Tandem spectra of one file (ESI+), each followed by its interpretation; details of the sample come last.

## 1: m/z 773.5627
(773.5614 38.4)[C39H81O14+ precursor] (771.4648 6.4)
(757.5175 5.8) (591.3632 6.4)
(551.3141 5.8) (271.2611 7.0)[C17H35O2+]
(256.2341 15.1) (255.2328 100.0)[C16H31O2+]
(221.1355 8.3) (177.1127 20.9)
(133.0856 57.4)[C6H13O3+] (117.0909 12.9)[C6H13O2+]
(89.0586 37.9)[C4H9O2+] (87.0436 6.4)[C4H7O2+]
Result: Ion C39H81O14+, likely [M+H]+ of C39H80O14; structure open. Estimated probability 0.72. Observed at 408 s.
Possible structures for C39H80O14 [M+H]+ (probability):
  38% CCCCCCCCCCCCCOCCOCCOCCOCCOCCOCCOCCOCCOCCOCCOCCOCCOCCO
  62% other

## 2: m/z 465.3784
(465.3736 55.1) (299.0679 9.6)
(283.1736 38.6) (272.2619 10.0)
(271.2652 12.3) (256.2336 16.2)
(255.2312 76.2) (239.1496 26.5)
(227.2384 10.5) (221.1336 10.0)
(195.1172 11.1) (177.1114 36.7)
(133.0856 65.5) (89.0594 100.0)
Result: Ranked ion formulas (unconfirmed): C25H53O7+ (score 0.57, explains 55%). The first would be C25H52O7 as [M+H]+. Assuming C25H53O7+: assigned ions: 283.1736 C12H27O7+, 255.2312 C16H31O2+, 239.1496 C10H23O6+. Observed at 415 s.

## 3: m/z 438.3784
(423.3568 7.0) (422.3558 28.1)
(421.3528 100.0)[C23H49O6+ loss of NH3] (421.2989 5.9)
(271.2578 6.8) (240.1546 4.5)
(239.1525 25.1) (227.2337 5.8)
(221.1377 5.3) (183.2090 5.9)
(133.0860 31.7) (123.1155 4.8)
(98.9831 12.2) (89.0599 55.5)
Result: Ion formula probably C23H52NO6+. This ion alone may not settle the call. Estimated probability 0.61. Observed at 416 s.

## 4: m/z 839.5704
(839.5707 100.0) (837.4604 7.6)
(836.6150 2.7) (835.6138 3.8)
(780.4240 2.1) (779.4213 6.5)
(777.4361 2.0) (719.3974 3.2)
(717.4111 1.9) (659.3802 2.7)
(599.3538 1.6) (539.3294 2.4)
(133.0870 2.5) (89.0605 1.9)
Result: Ion formula probably C41H84NaO15+. This ion alone may not settle the call. Observed at 405 s.

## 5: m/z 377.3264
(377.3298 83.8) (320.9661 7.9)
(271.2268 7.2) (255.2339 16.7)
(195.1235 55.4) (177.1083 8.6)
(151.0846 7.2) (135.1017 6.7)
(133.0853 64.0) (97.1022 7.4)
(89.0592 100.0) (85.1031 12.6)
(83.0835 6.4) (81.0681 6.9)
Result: Ranked ion formulas (unconfirmed): C21H45O5+ (score 0.58, explains 43%). The first would be C21H44O5 as [M+H]+. Assuming C21H45O5+: peaks explained: 195.1235 C8H19O5+, 135.1017 C6H15O3+. Observed at 417 s.

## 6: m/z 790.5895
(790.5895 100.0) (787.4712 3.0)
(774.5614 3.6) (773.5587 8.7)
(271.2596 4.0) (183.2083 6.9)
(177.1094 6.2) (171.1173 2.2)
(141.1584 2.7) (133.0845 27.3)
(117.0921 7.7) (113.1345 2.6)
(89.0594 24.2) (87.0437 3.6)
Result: Ion formula probably C39H84NO14+. This scan alone may not settle the call. Observed at 407 s.

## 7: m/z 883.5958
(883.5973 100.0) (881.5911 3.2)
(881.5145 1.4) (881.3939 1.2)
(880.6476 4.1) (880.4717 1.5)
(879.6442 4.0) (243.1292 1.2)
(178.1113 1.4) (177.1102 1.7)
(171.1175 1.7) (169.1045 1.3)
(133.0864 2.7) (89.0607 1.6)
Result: Ion formula probably C43H88NaO16+. This ion alone may not settle the call. Observed at 404 s.

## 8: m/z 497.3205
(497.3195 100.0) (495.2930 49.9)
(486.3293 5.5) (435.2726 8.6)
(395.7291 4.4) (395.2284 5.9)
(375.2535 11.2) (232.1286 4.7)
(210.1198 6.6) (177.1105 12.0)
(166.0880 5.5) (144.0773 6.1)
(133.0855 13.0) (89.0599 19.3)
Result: Low-mass fragments fit 89.0599 C4H9O2+. Observed at 403 s.

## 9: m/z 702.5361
(702.5365 100.0)[C35H76NO12+ precursor] (686.5154 3.2)
(685.5103 12.4)[C35H73O12+ loss of NH3] (255.2303 2.5)[C16H31O2+]
(221.1347 2.6) (183.2119 2.7)
(177.1132 7.0) (133.0858 22.6)[C6H13O3+]
(127.1460 3.5) (111.1167 2.1)[C8H15+]
(103.0393 3.0)[C4H7O3+] (99.1169 2.4)[C7H15+]
(89.0592 14.8)[C4H9O2+] (85.0995 4.6)
Result: Tentatively CCCCCCCCCCCCCOCCOCCOCCOCCOCCOCCOCCOCCOCCOCCOCCO or a related isomer (C35H72O12, [M+NH4]+). Estimated probability 0.51. Observed at 409 s.
Possible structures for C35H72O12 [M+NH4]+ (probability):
  41% CCCCCCCCCCCCCOCCOCCOCCOCCOCCOCCOCCOCCOCCOCCOCCO
  7% CC(C)CCCCCCCCCCOCCOCCOCCOCCOCCOCCOCCOCCOCCOCCOCCO
  52% other

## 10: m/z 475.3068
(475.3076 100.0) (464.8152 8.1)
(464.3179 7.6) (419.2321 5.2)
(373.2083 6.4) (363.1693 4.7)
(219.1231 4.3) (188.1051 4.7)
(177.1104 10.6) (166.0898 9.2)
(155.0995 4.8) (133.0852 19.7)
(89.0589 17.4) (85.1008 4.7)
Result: Low-mass fragments fit 89.0589 C4H9O2+, 85.1008 C6H13+. Observed at 404 s.

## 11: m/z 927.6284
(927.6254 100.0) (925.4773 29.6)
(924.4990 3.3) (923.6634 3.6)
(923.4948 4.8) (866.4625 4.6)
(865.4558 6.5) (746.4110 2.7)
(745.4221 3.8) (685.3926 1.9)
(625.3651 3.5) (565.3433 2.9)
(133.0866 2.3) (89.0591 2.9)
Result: Low-mass fragments fit 133.0866 C6H13O3+, 89.0591 C4H9O2+. Observed at 404 s.

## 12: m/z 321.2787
(321.2790 100.0)[C21H37O2+ precursor] (303.2688 4.3)[C21H35O+ loss of H2O]
(163.1453 3.3) (135.1163 5.0)[C10H15+]
(121.0990 5.2) (119.0853 4.7)[C9H11+]
(113.0603 6.6)[C6H9O2+] (109.0986 4.5)
(107.0857 5.3)[C8H11+] (95.0838 19.9)
(93.0703 6.2)[C7H9+] (91.0556 4.5)
(83.0849 3.6)[C6H11+] (81.0692 14.0)[C6H9+]
Result: Ion C21H37O2+, likely [M+H]+ of C21H36O2; structure open. Estimated probability 0.73. Observed at 406 s.

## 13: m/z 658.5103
(658.5102 100.0)[C33H72NO11+ precursor] (642.4852 9.8)
(641.4836 23.9)[C33H69O11+ loss of NH3] (459.2735 2.7)
(271.2601 3.3) (255.2299 4.8)[C16H31O2+]
(221.1369 2.0)[C10H21O5+] (183.2075 3.1)
(177.1120 11.3) (133.0861 19.4)[C6H13O3+]
(117.0896 1.8) (89.0599 30.6)[C4H9O2+]
(87.0438 2.6)[C4H7O2+] (85.1007 3.1)[C6H13+]
Result: Tentatively C13-Alcohol-10-ethoxylate, CCCCCCCCCCCCCOCCOCCOCCOCCOCCOCCOCCOCCOCCOCCO or a related isomer (C33H68O11, [M+NH4]+). Estimated probability 0.52. Observed at 410 s.
Possible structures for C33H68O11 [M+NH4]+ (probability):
  40% C13-Alcohol-10-ethoxylate, CCCCCCCCCCCCCOCCOCCOCCOCCOCCOCCOCCOCCOCCOCCO
  7% CC(C)CCCCCCCCCCOCCOCCOCCOCCOCCOCCOCCOCCOCCOCCO
  53% other

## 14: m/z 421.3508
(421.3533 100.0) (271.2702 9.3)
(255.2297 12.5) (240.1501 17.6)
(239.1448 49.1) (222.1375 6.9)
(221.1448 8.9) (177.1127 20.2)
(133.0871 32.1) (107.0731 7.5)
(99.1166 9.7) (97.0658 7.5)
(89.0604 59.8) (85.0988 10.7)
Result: The ion is C23H49O6+. This scan alone may not settle the call. Observed at 417 s.

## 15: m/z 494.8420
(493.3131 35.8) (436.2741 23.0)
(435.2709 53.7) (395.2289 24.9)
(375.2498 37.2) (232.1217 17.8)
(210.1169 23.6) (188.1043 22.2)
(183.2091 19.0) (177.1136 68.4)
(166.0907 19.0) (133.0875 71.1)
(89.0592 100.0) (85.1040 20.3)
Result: Low-mass fragments fit 89.0592 C4H9O2+. Observed at 403 s.

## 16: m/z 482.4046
(482.4083 24.8)[C25H56NO7+ precursor] (467.3804 8.8)
(466.3819 33.0) (465.3800 100.0)[C25H53O7+ loss of NH3]
(315.2853 4.0) (284.1842 5.0)
(283.1762 26.5)[C12H27O7+] (271.2617 10.7)
(221.1364 3.8) (183.2107 5.2)[C13H27+]
(177.1124 16.6) (133.0851 37.0)
(89.0597 26.0) (85.1023 6.1)
Result: Ion C25H56NO7+, likely [M+NH4]+ of C25H52O7; structure open. Estimated probability 0.89. Observed at 414 s.
Possible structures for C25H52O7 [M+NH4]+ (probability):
  33% CCCCCCCCCCCCCOCCOCCOCCOCCOCCOCCO
  15% CC(C)CCCCCCCCCCOCCOCCOCCOCCOCCOCCO
  52% other

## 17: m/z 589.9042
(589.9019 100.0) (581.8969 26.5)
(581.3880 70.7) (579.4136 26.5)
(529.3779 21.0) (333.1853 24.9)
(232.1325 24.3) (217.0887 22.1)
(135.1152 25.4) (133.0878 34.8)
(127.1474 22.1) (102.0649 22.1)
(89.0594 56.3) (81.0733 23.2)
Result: Low-mass fragments fit 127.1474 C9H19+, 89.0594 C4H9O2+. Observed at 418 s.

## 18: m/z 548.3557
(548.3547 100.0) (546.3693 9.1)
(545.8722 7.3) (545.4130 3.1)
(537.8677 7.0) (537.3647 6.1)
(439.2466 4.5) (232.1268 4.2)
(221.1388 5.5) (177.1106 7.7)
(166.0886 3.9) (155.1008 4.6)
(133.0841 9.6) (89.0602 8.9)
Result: Ion formula probably C26H55KNO8+. This ion alone may not settle the call. Observed at 419 s.

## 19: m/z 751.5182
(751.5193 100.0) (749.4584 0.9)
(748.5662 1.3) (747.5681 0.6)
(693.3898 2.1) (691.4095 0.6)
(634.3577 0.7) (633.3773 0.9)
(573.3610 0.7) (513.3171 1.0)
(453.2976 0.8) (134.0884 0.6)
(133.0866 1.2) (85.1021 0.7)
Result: Ion formula probably C37H76NaO13+. This ion alone may not settle the call. Observed at 409 s.

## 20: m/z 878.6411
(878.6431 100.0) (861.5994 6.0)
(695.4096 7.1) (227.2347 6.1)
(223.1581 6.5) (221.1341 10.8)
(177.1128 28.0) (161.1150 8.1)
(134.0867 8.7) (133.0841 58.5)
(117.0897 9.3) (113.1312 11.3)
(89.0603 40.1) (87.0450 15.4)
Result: Ion formula probably C43H92NO16+. This scan alone may not settle the call. Observed at 405 s.

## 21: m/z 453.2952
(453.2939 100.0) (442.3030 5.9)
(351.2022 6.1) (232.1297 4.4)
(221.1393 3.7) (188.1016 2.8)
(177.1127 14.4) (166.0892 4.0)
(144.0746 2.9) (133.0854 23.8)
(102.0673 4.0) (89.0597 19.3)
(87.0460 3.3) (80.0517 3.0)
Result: Low-mass fragments fit 89.0597 C4H9O2+. Ranked ion formulas (unconfirmed): C24H41N2O6+ (score 0.16, explains 64%). Observed at 405 s.

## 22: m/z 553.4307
(553.4323 26.1)[C29H61O9+ precursor] (538.3997 4.7)
(537.3979 10.9)[C28H57O9+ loss of CH4] (371.2296 9.1)
(327.1993 5.3)[C14H31O8+] (271.2631 11.9)[C17H35O2+]
(256.2348 13.2) (255.2314 100.0)[C16H31O2+]
(221.1381 7.2)[C10H21O5+] (177.1129 24.9)
(133.0850 40.8)[C6H13O3+] (117.0931 7.6)
(89.0590 36.3)[C4H9O2+] (85.0994 5.4)
Result: Ion C29H61O9+, likely [M+H]+ of C29H60O9; structure open. Estimated probability 0.74. Observed at 413 s.
Possible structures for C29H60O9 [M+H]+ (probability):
  42% CCCCCCCCCCCCCOCCOCCOCCOCCOCCOCCOCCOCCO
  58% other

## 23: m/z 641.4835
(641.4840 33.6)[C33H69O11+ precursor] (639.3738 7.4)
(625.4579 11.7) (459.2755 4.7)
(315.2908 7.4) (271.2642 5.1)[C17H35O2+]
(256.2354 15.3) (255.2317 100.0)[C16H31O2+]
(221.1395 9.8) (177.1115 17.2)
(134.0900 5.7) (133.0861 30.7)[C6H13O3+]
(89.0599 30.1)[C4H9O2+] (85.1011 5.9)[C6H13+]
Result: Ion C33H69O11+, likely [M+H]+ of C33H68O11; structure open. This scan alone may not settle the call. Estimated probability 0.90. Observed at 410 s.
Possible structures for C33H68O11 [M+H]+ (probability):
  30% C13-Alcohol-10-ethoxylate, CCCCCCCCCCCCCOCCOCCOCCOCCOCCOCCOCCOCCOCCOCCO
  3% CC(C)CCCCCCCCCCOCCOCCOCCOCCOCCOCCOCCOCCOCCOCCO
  67% other

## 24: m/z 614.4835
(614.4846 100.0)[C31H68NO10+ precursor] (612.7144 3.4)
(598.4576 11.3) (597.4576 35.5)[C31H65O10+ loss of NH3]
(415.2479 3.9) (371.2201 3.3)
(271.2624 4.5)[C17H35O2+] (265.1637 3.4)[C12H25O6+]
(183.2121 9.1) (177.1109 7.1)
(133.0855 28.0)[C6H13O3+] (97.1019 4.2)[C7H13+]
(89.0589 20.2)[C4H9O2+] (85.1026 6.7)
Result: Tentatively CCCCCCCCCCCCCOCCOCCOCCOCCOCCOCCOCCOCCOCCO or a related isomer (C31H64O10, [M+NH4]+). Estimated probability 0.51. Observed at 413 s.
Possible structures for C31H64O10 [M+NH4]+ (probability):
  37% CCCCCCCCCCCCCOCCOCCOCCOCCOCCOCCOCCOCCOCCO
  6% CC(C)CCCCCCCCCCOCCOCCOCCOCCOCCOCCOCCOCCOCCO
  4% CCCCCCCCCCC(C)COCCOCCOCCOCCOCCOCCOCCOCCOCCO
  53% other

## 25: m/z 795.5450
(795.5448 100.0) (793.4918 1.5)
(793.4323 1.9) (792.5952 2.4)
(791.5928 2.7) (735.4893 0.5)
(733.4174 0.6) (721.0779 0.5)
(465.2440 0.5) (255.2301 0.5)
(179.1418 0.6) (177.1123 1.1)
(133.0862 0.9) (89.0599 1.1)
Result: Ion formula probably C39H80NaO14+. This ion alone may not settle the call. Observed at 408 s.

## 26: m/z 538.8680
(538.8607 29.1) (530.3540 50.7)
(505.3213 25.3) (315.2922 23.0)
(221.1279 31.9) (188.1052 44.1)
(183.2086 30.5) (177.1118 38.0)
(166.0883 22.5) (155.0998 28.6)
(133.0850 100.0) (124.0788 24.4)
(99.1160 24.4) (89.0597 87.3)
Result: Low-mass fragments fit 99.1160 C7H15+, 89.0597 C4H9O2+. Observed at 402 s.

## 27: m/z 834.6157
(834.6141 100.0)[C41H88NO15+ precursor] (832.5363 2.3)
(817.5901 7.2)[C41H85O15+ loss of NH3] (779.4183 5.9)
(777.4658 2.8) (717.4190 2.8)
(539.3374 3.2) (271.2693 2.4)
(183.2112 3.1)[C13H27+] (177.1117 7.4)
(133.0851 22.2)[C6H13O3+] (117.0905 2.6)[C6H13O2+]
(89.0588 17.4)[C4H9O2+] (87.0434 4.9)[C4H7O2+]
Result: Ion formula probably C41H88NO15+. Estimated probability 0.68. Observed at 406 s.
Possible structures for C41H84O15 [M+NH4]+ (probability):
  31% CCCCCCCCCCCCCOCCOCCOCCOCCOCCOCCOCCOCCOCCOCCOCCOCCOCCOCCO
  5% CC(C)CCCCCCCCCCOCCOCCOCCOCCOCCOCCOCCOCCOCCOCCOCCOCCOCCOCCO
  64% other

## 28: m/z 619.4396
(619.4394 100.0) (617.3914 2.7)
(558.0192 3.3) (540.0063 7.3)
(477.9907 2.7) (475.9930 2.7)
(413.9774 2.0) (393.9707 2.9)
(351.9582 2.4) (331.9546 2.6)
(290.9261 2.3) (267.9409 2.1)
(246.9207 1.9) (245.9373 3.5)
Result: Ion formula probably C31H64NaO10+. This ion alone may not settle the call. Observed at 411 s.

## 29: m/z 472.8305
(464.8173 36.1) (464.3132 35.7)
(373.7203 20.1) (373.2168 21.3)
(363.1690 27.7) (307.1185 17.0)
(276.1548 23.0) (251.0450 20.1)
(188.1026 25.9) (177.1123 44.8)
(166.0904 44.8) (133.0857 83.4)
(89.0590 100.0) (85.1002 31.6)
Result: Low-mass fragments fit 89.0590 C4H9O2+, 85.1002 C6H13+. Observed at 404 s.

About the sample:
Organism: Homo sapiens
MS platform: maXis
Study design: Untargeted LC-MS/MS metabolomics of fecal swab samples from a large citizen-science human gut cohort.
Material: feces
Extract: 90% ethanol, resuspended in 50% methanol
Clinical group: unhealthy (not otherwise specified)
Title: AmericanGut3K dataset
Repository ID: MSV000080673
